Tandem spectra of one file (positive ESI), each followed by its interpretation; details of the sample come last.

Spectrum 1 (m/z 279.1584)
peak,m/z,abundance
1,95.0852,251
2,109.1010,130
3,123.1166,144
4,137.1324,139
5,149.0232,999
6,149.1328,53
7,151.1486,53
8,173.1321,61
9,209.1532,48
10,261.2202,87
Ion C16H23O4+, likely [M+H]+ of C16H22O4; structure open. Likely class: Benzene and substituted derivatives. Retention 7.9 min.
Peaks:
209.1532 C13H21O2+ loss of C3H2O2
173.1321 C13H17+ loss of C3H6O4
151.1486 C11H19+ loss of C5H4O4
149.1328 C11H17+ loss of C5H6O4
149.0232 C8H5O3+ loss of C8H18O
137.1324 C10H17+ loss of C6H6O4
123.1166 C9H15+ loss of C7H8O4
109.1010 C8H13+ loss of C8H10O4
95.0852 C7H11+ loss of C9H12O4
Chance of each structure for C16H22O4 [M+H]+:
Dibutyl phthalate, CCCCOC(=O)c1ccccc1C(=O)OCCCC 30%
Diisobutyl phthalate, CC(C)COC(=O)c1ccccc1C(=O)OCC(C)C 10%
MEHP, CCCCC(CC)COC(=O)c1ccccc1C(=O)O 4%
other 56%

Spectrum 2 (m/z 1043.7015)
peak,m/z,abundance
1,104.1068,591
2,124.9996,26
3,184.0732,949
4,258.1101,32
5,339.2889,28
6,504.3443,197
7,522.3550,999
Composition C52H105N2O14P2+; not identified further. Likely class: Glycerophospholipids. Retention 7.9 min.
Peaks:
504.3443 C26H51NO6P+
184.0732 C5H15NO4P+
104.1068 C5H14NO+

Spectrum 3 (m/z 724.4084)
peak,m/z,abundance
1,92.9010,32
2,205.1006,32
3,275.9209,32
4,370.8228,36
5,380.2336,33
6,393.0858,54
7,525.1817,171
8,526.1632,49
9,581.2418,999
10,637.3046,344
Candidate ion formulas, none certain: C34H62NO15+, score 0.48. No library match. Retention 8.0 min.

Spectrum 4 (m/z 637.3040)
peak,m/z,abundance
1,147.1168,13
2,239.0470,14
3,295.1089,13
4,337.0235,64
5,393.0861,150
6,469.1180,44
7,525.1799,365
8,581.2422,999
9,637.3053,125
Ion formula probably C33H51O8P2+. This ion alone may not settle the call. Retention 8.1 min.
Peaks:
637.3053 precursor
581.2422 C29H43O8P2+ loss of C4H8
525.1799 C25H35O8P2+ loss of C8H16
469.1180 C21H27O8P2+ loss of C12H24
393.0861 C15H23O8P2+
337.0235 C11H15O8P2+

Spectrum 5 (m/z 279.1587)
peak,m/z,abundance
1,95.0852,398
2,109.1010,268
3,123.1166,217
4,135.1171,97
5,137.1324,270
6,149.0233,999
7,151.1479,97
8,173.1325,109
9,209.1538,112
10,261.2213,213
Ion C16H23O4+, likely [M+H]+ of C16H22O4; structure open. Likely class: Benzene and substituted derivatives. Retention 8.2 min.
Peaks:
209.1538 C13H21O2+ loss of C3H2O2
173.1325 C13H17+ loss of C3H6O4
151.1479 C11H19+ loss of C5H4O4
149.0233 C8H5O3+ loss of C8H18O
137.1324 C10H17+ loss of C6H6O4
135.1171 C10H15+ loss of C6H8O4
123.1166 C9H15+ loss of C7H8O4
109.1010 C8H13+ loss of C8H10O4
95.0852 C7H11+ loss of C9H12O4
Chance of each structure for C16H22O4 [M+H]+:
Dibutyl phthalate, CCCCOC(=O)c1ccccc1C(=O)OCCCC 30%
Diisobutyl phthalate, CC(C)COC(=O)c1ccccc1C(=O)OCC(C)C 10%
MEHP, CCCCC(CC)COC(=O)c1ccccc1C(=O)O 4%
other 56%

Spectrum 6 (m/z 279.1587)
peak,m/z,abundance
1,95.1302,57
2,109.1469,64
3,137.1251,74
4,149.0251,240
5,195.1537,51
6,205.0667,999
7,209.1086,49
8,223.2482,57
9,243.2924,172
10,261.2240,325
Composition C16H23O4+; not identified further. A better scan would help confirm this. Some main peaks are unassigned, so the spectrum may be mixed. Retention 8.2 min.

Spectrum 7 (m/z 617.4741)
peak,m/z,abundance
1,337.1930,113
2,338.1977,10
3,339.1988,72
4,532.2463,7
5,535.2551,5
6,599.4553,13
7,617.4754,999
Ion formula probably C36H66NaO6+. A better scan would help confirm this. Retention 8.2 min.

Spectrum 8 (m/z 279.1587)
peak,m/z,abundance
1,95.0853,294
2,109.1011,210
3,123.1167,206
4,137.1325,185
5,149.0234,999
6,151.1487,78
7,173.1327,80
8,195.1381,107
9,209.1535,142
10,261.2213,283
Ion C16H23O4+, likely [M+H]+ of C16H22O4; structure open. Likely class: Benzene and substituted derivatives. Retention 8.4 min.
Peaks:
209.1535 C13H21O2+ loss of C3H2O2
195.1381 C12H19O2+ loss of C4H4O2
173.1327 C13H17+ loss of C3H6O4
151.1487 C11H19+ loss of C5H4O4
149.0234 C8H5O3+ loss of C8H18O
137.1325 C10H17+ loss of C6H6O4
123.1167 C9H15+ loss of C7H8O4
109.1011 C8H13+ loss of C8H10O4
95.0853 C7H11+ loss of C9H12O4
Chance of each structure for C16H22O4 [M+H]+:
Dibutyl phthalate, CCCCOC(=O)c1ccccc1C(=O)OCCCC 30%
Diisobutyl phthalate, CC(C)COC(=O)c1ccccc1C(=O)OCC(C)C 10%
MEHP, CCCCC(CC)COC(=O)c1ccccc1C(=O)O 4%
other 56%

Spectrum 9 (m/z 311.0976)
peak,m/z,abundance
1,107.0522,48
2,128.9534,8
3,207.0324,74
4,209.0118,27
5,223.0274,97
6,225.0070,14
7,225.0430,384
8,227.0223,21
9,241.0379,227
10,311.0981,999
Likely siloxane background ion. Retention 8.4 min.

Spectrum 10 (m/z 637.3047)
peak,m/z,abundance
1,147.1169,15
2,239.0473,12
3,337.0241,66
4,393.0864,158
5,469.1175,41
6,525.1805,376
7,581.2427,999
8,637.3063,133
Losses from the precursor: C4H8 to 581.2427. Candidate ion formulas, none certain: C29H49O15+, score 0.88. Top candidate: [M+H]+ of C29H48O15. Under C29H49O15+: peaks explained: 581.2427 C25H41O15+, 525.1805 C21H33O15+, 469.1175 C17H25O15+, 393.0864 C11H21O15+, 337.0241 C7H13O15+. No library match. Retention 8.5 min.

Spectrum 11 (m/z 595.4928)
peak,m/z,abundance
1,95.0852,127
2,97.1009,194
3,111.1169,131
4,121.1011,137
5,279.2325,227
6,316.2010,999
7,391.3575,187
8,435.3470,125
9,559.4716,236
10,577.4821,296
Ion formula probably C36H67O6+. This ion alone may not settle the call. Retention 8.5 min.
Peaks:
577.4821 C36H65O5+ loss of H2O
559.4716 C36H63O4+ loss of 2 H2O
435.3470 C27H47O4+ loss of C9H20O2
391.3575 C26H47O2+
279.2325 C18H31O2+
121.1011 C9H13+
111.1169 C8H15+
97.1009 C7H13+
95.0852 C7H11+

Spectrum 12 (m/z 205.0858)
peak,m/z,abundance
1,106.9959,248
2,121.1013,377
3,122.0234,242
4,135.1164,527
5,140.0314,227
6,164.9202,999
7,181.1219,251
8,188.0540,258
Ion formula probably C12H13O3+. A better scan would help confirm this. Retention 8.5 min.

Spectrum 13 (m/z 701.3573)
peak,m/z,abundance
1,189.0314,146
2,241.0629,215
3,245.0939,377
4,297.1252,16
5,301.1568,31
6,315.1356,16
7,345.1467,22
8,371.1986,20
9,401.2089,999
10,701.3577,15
Ion formula probably C35H59O10P2+. Retention 8.6 min.
Peaks:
701.3577 precursor
401.2089 C20H34O6P+
245.0939 C11H18O4P+
241.0629 C11H14O4P+
189.0314 C7H10O4P+

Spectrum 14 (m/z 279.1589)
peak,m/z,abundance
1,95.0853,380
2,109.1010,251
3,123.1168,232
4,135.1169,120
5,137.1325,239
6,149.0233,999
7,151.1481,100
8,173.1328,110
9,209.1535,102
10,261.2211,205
Ion C16H23O4+, likely [M+H]+ of C16H22O4; structure open. Likely class: Benzene and substituted derivatives. Retention 8.6 min.
Peaks:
209.1535 C13H21O2+ loss of C3H2O2
173.1328 C13H17+ loss of C3H6O4
151.1481 C11H19+ loss of C5H4O4
149.0233 C8H5O3+ loss of C8H18O
137.1325 C10H17+ loss of C6H6O4
135.1169 C10H15+ loss of C6H8O4
123.1168 C9H15+ loss of C7H8O4
109.1010 C8H13+ loss of C8H10O4
95.0853 C7H11+ loss of C9H12O4
Chance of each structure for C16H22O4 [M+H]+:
Dibutyl phthalate, CCCCOC(=O)c1ccccc1C(=O)OCCCC 30%
Diisobutyl phthalate, CC(C)COC(=O)c1ccccc1C(=O)OCC(C)C 10%
MEHP, CCCCC(CC)COC(=O)c1ccccc1C(=O)O 4%
other 56%

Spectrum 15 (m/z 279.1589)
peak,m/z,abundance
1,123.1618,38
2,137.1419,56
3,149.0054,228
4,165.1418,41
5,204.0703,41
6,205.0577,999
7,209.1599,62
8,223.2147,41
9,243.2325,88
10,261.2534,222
Composition C16H23O4+; not identified further. A better scan would help confirm this. Some main peaks are unassigned, so the spectrum may be mixed. Retention 8.6 min.

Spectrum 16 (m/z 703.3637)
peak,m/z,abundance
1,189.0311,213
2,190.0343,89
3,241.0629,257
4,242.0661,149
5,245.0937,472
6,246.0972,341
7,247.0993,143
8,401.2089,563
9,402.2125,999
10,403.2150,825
Ion formula probably C35H59O10P2+. The selected precursor is its M+2 isotope peak. Retention 8.6 min.

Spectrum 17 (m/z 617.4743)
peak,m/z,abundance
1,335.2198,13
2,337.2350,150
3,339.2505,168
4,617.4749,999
Ion formula probably C36H66NaO6+. Retention 8.7 min.
Peaks:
617.4749 precursor
339.2505 C18H36NaO4+
337.2350 C18H34NaO4+
335.2198 C18H32NaO4+

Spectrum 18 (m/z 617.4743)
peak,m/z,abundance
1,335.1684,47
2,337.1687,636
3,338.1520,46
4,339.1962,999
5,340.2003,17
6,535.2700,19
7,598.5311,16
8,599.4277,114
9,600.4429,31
Ion formula probably C36H66NaO6+. A better scan would help confirm this. Retention 8.7 min.

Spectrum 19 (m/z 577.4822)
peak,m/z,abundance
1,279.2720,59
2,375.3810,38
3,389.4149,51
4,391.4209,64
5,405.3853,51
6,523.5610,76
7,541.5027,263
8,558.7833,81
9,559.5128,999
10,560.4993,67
Composition C36H65O5+; not identified further. A better scan would help confirm this. Some main peaks are unassigned, so the spectrum may be mixed. Retention 8.7 min.

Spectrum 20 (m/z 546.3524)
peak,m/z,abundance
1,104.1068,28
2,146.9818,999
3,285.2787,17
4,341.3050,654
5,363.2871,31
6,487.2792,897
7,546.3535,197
Probably LPC 18:0, C26H54NO7P, as [M+Na]+. Retention 8.8 min.
Peaks:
546.3535 precursor
487.2792 C23H45NaO7P+ loss of C3H9N
341.3050 C21H41O3+
146.9818 C2H5NaO4P+

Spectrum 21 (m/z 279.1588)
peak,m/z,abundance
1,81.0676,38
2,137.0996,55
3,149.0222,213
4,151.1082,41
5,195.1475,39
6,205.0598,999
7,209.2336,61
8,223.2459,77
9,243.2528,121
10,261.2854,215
Composition C16H23O4+; not identified further. A better scan would help confirm this. Some main peaks are unassigned, so the spectrum may be mixed. Retention 8.8 min.

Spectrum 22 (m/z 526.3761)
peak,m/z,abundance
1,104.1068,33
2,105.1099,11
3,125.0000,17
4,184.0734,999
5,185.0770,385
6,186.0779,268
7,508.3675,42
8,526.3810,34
Composition C26H55NO7P+; not identified further. Likely class: Glycerophospholipids. The selected precursor is its M+2 isotope peak. Retention 8.8 min.

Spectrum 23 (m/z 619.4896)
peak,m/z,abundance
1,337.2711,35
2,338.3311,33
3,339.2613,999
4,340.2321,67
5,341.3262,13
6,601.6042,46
Ion formula probably C36H68NaO6+. A better scan would help confirm this. Some main peaks are unassigned, so the spectrum may be mixed. Retention 8.9 min.

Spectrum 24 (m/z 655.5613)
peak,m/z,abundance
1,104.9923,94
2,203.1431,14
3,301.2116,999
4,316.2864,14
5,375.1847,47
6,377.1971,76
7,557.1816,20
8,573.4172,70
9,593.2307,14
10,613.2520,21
Ion formula probably C38H75N2O6+. A better scan would help confirm this. Retention 9.0 min.
Peaks:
301.2116 C15H29N2O4+

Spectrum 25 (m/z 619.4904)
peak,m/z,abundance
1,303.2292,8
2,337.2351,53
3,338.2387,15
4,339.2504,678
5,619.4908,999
Ion formula probably C36H68NaO6+. A better scan would help confirm this. Retention 9.0 min.
Peaks:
619.4908 precursor
339.2504 C18H36NaO4+
337.2351 C18H34NaO4+

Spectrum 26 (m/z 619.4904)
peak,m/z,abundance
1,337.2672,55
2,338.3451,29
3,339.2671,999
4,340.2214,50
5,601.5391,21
Ion formula probably C36H68NaO6+. A better scan would help confirm this. Retention 9.0 min.

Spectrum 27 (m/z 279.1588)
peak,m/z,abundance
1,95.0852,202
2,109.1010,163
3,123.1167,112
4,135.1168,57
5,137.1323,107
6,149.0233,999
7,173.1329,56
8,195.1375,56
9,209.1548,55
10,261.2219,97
Ion C16H23O4+, likely [M+H]+ of C16H22O4; structure open. Likely class: Benzene and substituted derivatives. Retention 9.0 min.
Peaks:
195.1375 C12H19O2+ loss of C4H4O2
173.1329 C13H17+ loss of C3H6O4
149.0233 C8H5O3+ loss of C8H18O
137.1323 C10H17+ loss of C6H6O4
135.1168 C10H15+ loss of C6H8O4
123.1167 C9H15+ loss of C7H8O4
109.1010 C8H13+ loss of C8H10O4
95.0852 C7H11+ loss of C9H12O4
Chance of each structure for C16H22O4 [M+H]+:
Dibutyl phthalate, CCCCOC(=O)c1ccccc1C(=O)OCCCC 30%
Diisobutyl phthalate, CC(C)COC(=O)c1ccccc1C(=O)OCC(C)C 7%
MEHP, CCCCC(CC)COC(=O)c1ccccc1C(=O)O 5%
other 58%

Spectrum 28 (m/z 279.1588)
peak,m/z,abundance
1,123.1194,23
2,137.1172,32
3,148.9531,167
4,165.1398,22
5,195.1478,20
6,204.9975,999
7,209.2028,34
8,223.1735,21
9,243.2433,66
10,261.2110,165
Composition C16H23O4+; not identified further. A better scan would help confirm this. Some main peaks are unassigned, so the spectrum may be mixed. Retention 9.1 min.

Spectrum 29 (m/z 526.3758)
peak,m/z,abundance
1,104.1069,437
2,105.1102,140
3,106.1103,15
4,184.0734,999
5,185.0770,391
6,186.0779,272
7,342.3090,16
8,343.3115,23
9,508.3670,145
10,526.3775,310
Composition C26H55NO7P+; not identified further. Likely class: Glycerophospholipids. The selected precursor is its M+2 isotope peak. Retention 9.2 min.

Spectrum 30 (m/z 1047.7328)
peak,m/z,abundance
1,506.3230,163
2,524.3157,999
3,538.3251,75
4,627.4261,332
Composition C52H109N2O14P2+; not identified further. A better scan would help confirm this. Some main peaks are unassigned, so the spectrum may be mixed. Retention 9.2 min.

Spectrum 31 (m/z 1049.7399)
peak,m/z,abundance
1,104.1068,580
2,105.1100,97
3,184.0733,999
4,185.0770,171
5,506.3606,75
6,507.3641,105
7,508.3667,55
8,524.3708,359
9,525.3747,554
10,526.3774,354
Composition C52H109N2O14P2+; not identified further. The selected precursor is its M+2 isotope peak. Retention 9.2 min.

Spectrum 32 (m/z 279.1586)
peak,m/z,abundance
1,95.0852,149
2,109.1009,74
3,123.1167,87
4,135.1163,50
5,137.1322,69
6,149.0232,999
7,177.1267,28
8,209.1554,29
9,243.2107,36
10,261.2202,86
Ion C16H23O4+, likely [M+H]+ of C16H22O4; structure open. Likely class: Benzene and substituted derivatives. Retention 9.3 min.
Peaks:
149.0232 C8H5O3+ loss of C8H18O
137.1322 C10H17+ loss of C6H6O4
135.1163 C10H15+ loss of C6H8O4
123.1167 C9H15+ loss of C7H8O4
109.1009 C8H13+ loss of C8H10O4
95.0852 C7H11+ loss of C9H12O4
Chance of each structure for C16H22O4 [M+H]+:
Dibutyl phthalate, CCCCOC(=O)c1ccccc1C(=O)OCCCC 30%
Diisobutyl phthalate, CC(C)COC(=O)c1ccccc1C(=O)OCC(C)C 10%
MEHP, CCCCC(CC)COC(=O)c1ccccc1C(=O)O 4%
other 56%

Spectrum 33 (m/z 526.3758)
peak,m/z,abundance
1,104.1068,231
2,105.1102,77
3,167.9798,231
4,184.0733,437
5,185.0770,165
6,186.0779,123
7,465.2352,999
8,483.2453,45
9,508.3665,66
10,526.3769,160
Composition C26H55NO7P+; not identified further. The selected precursor is its M+2 isotope peak. Retention 9.4 min.

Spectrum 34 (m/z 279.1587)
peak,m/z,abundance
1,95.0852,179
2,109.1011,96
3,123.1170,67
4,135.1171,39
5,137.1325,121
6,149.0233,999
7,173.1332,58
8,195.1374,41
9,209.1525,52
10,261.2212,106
Ion C16H23O4+, likely [M+H]+ of C16H22O4; structure open. Likely class: Benzene and substituted derivatives. Retention 9.5 min.
Peaks:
209.1525 C13H21O2+ loss of C3H2O2
195.1374 C12H19O2+ loss of C4H4O2
173.1332 C13H17+ loss of C3H6O4
149.0233 C8H5O3+ loss of C8H18O
137.1325 C10H17+ loss of C6H6O4
123.1170 C9H15+ loss of C7H8O4
109.1011 C8H13+ loss of C8H10O4
95.0852 C7H11+ loss of C9H12O4
Chance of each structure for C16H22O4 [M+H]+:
Dibutyl phthalate, CCCCOC(=O)c1ccccc1C(=O)OCCCC 30%
Diisobutyl phthalate, CC(C)COC(=O)c1ccccc1C(=O)OCC(C)C 7%
MEHP, CCCCC(CC)COC(=O)c1ccccc1C(=O)O 5%
other 58%

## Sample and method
Sample origin: Homo sapiens
Mass spectrometer: LTQ Velos ETD
Method: LC-MS/MS lipidomics positive mode
Clinical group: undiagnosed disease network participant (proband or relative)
Material: blood plasma
Project: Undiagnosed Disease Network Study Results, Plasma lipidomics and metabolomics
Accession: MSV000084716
